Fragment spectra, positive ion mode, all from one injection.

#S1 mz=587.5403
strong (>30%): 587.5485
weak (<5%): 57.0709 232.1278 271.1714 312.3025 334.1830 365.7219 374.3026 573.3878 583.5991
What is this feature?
The ion is C36H72N2NaO2+. This ion alone may not settle the call. Retention 3.4 min.

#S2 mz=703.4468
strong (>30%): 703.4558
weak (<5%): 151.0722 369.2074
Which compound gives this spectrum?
Tentative composition C42H64NaO7+. A better scan would help confirm this. Estimated probability 0.73. Retention 3.3 min.
Fragment ions: 151.0722 C7H12NaO2+ | 369.2074 C23H29O4+ | 703.4558 precursor
Ranked candidates for C42H64O7 [M+Na]+: CCCCCCCCCCCCCCCCCC(=O)OCC(O)C1OC(c2ccc(C)c(C)c2)OC2COC(c3ccc(C)c(C)c3)OC21, p=0.31 | other, p=0.69

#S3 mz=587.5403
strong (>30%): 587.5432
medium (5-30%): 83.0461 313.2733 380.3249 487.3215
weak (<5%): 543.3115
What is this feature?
The ion is C36H72N2NaO2+. This ion alone may not settle the call. Retention 3.2 min.

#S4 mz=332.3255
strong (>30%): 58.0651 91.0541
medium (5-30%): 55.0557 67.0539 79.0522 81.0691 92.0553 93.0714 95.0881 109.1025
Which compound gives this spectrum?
Tentatively Benzyl-dimethyl-tetradecylammonium, CCCCCCCCCCCCCC[N+](C)(C)Cc1ccccc1 or a related isomer (C23H42N, [M]+). Class: Benzene and substituted derivatives. Estimated probability 0.53. Retention 3.0 min.
Fragment ions: 58.0651 C3H8N+ | 67.0539 C5H7+ | 81.0691 C6H9+ | 91.0541 C7H7+
Ranked candidates for C23H42N [M]+: Benzyl-dimethyl-tetradecylammonium, CCCCCCCCCCCCCC[N+](C)(C)Cc1ccccc1, p=0.53 | dodecyl-dimethyl-(1-phenylpropan-2-yl)azanium, CCCCCCCCCCCC[N+](C)(C)C(C)Cc1ccccc1, p=0.04 | dodecyl-dimethyl-(1-phenylpropyl)azanium, CCCCCCCCCCCC[N+](C)(C)C(CC)c1ccccc1, p=0.03 | other, p=0.40

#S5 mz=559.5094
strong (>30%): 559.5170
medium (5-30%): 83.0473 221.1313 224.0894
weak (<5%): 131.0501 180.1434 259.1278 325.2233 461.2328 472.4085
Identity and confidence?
No formula scored well. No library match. Retention 3.1 min.

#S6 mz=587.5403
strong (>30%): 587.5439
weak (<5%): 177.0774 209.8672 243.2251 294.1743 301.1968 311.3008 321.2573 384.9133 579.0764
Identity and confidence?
Tentative composition C36H72N2NaO2+. This ion alone may not settle the call. Retention 3.0 min.

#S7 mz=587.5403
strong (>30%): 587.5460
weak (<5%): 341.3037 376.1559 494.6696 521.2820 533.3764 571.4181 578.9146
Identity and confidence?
The ion is C36H72N2NaO2+. This ion alone may not settle the call. Retention 3.3 min.

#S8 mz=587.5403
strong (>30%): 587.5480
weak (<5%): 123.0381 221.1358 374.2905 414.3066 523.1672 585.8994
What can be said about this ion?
Tentative composition C36H72N2NaO2+. This ion alone may not settle the call. Retention 3.1 min.

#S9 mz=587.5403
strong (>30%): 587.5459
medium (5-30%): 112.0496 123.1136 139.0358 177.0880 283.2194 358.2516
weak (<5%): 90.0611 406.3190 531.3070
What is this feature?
Tentative composition C36H72N2NaO2+. This ion alone may not settle the call. Retention 3.0 min.

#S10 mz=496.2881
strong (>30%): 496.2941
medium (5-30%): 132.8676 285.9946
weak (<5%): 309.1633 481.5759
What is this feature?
Tentative composition C28H44NNaO3P+. This ion alone may not settle the call. Retention 3.0 min.

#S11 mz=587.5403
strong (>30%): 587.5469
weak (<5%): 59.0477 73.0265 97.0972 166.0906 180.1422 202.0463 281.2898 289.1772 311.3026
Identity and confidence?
The ion is C36H72N2NaO2+. This ion alone may not settle the call. Retention 3.0 min.

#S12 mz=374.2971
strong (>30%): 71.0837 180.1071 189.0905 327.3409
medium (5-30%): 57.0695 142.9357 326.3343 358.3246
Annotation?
Small ions: 71.0837 C5H11+, 57.0695 C4H9+. No formula scored well. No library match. Retention 3.0 min.

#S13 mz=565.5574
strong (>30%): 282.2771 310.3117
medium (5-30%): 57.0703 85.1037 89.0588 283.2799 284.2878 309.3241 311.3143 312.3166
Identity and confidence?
Small ions: 89.0588 C4H9O2+, 57.0703 C4H9+. No formula scored well. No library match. Retention 3.2 min.

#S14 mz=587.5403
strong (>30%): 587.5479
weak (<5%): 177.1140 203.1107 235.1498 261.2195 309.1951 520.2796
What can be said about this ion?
The ion is C36H72N2NaO2+. This ion alone may not settle the call. Retention 3.3 min.

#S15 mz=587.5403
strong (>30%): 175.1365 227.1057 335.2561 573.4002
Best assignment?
Tentative composition C36H72N2NaO2+. This ion alone may not settle the call. Retention 3.1 min.

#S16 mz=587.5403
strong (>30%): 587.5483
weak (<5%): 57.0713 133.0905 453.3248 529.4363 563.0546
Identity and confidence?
Tentative composition C36H72N2NaO2+. This ion alone may not settle the call. Retention 3.1 min.

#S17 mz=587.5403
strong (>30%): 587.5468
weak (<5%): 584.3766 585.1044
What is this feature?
Tentative composition C36H72N2NaO2+. This ion alone may not settle the call. Retention 3.2 min.

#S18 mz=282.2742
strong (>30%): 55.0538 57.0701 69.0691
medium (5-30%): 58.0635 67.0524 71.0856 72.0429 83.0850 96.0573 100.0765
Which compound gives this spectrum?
Small ions: 72.0429 C3H6NO+, 71.0856 C5H11+, 69.0691 C5H9+, 58.0635 C3H8N+, 57.0701 C4H9+, 55.0538 C4H7+. No formula scored well. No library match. Retention 3.0 min.

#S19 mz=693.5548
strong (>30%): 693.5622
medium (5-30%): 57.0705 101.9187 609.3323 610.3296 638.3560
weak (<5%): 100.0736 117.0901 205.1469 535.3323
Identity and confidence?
Small ions: 57.0705 C4H9+. No formula scored well. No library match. Retention 2.9 min.

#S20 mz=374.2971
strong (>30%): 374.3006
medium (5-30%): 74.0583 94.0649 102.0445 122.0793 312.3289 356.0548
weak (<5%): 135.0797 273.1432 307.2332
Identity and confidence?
Small ions: 122.0793 C4H12NO3+, 74.0583 C3H8NO+. No formula scored well. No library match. Retention 3.0 min.

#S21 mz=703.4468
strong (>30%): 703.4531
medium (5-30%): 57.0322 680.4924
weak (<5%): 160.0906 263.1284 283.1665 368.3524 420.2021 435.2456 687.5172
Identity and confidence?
Likely formula C42H64O7 ([M+Na]+, ion C42H64NaO7+). A better scan would help confirm this. Estimated probability 0.76. Retention 3.4 min.
Fragment ions: 57.0322 C3H5O+ | 263.1284 C15H19O4+ | 435.2456 C26H36NaO4+ | 703.4531 precursor
Ranked candidates for C42H64O7 [M+Na]+: CCCCCCCCCCCCCCCCCC(=O)OCC(O)C1OC(c2ccc(C)c(C)c2)OC2COC(c3ccc(C)c(C)c3)OC21, p=0.35 | other, p=0.65

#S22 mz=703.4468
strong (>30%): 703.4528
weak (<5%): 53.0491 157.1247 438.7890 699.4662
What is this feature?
Tentative composition C42H64NaO7+. A better scan would help confirm this. Retention 3.4 min.

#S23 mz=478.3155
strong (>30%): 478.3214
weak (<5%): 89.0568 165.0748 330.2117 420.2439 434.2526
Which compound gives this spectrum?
Tentative composition C33H40N3+. A better scan would help confirm this. Retention 3.2 min.

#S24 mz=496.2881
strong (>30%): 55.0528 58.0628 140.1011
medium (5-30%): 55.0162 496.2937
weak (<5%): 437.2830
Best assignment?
Tentative composition C28H44NNaO3P+. This ion alone may not settle the call. Much of the strong signal is not assigned to this ion. Retention 3.0 min.

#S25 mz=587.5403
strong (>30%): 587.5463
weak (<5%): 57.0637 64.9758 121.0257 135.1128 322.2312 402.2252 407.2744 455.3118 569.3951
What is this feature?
Tentative composition C36H72N2NaO2+. This ion alone may not settle the call. Retention 3.1 min.

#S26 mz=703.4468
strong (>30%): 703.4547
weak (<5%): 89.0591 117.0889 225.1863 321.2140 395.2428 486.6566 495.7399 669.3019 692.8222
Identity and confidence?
Tentative composition C42H64NaO7+. A better scan would help confirm this. Retention 3.4 min.

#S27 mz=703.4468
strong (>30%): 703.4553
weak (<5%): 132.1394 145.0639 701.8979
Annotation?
Tentative composition C42H64NaO7+. A better scan would help confirm this. Retention 3.3 min.

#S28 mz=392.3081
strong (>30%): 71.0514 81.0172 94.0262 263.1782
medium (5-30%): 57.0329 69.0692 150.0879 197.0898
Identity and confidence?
Small ions: 69.0692 C5H9+, 57.0329 C3H5O+. No formula scored well. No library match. Retention 2.9 min.

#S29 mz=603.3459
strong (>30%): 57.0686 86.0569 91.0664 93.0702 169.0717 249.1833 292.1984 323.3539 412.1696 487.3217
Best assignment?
Small ions: 93.0702 C7H9+, 57.0686 C4H9+. No formula scored well. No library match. Retention 3.3 min.

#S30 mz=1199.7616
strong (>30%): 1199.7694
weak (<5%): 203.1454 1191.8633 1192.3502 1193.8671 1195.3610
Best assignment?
Tentative composition C73H108NaO12+. A better scan would help confirm this. Retention 3.4 min.

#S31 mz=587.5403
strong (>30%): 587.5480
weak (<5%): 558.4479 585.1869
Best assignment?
The ion is C36H72N2NaO2+. This ion alone may not settle the call. Retention 3.2 min.

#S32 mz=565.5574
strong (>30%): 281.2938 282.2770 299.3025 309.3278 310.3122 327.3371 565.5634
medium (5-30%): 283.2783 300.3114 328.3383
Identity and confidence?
[M+H]+ of C36H72N2O2; probably N-[2-(hexadecanoylamino)ethyl]octadecanamide, CCCCCCCCCCCCCCCCCC(=O)NCCNC(=O)CCCCCCCCCCCCCCC or a near isomer. Estimated probability 0.70. Retention 3.2 min.
Fragment ions: 281.2938 C18H37N2+ | 282.2770 C18H36NO+ | 299.3025 C18H39N2O+ | 309.3278 C20H41N2+ | 310.3122 C20H40NO+ | 327.3371 C20H43N2O+ | 565.5634 precursor
Ranked candidates for C36H72N2O2 [M+H]+: N-[2-(hexadecanoylamino)ethyl]octadecanamide, CCCCCCCCCCCCCCCCCC(=O)NCCNC(=O)CCCCCCCCCCCCCCC, p=0.70 | other, p=0.30

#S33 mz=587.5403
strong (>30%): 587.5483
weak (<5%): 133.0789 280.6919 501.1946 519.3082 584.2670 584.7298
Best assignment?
The ion is C36H72N2NaO2+. This ion alone may not settle the call. Retention 3.1 min.

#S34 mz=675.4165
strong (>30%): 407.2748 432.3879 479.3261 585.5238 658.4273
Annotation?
Tentative composition C40H60NaO7+. A better scan would help confirm this. Retention 3.2 min.

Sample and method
Organism or sample type: Antarctic bacteria
Acquired on: Agilent QTOF
Sample metadata: treatment: sodium nitroprusside (SNP); medium: ISP4
Dataset: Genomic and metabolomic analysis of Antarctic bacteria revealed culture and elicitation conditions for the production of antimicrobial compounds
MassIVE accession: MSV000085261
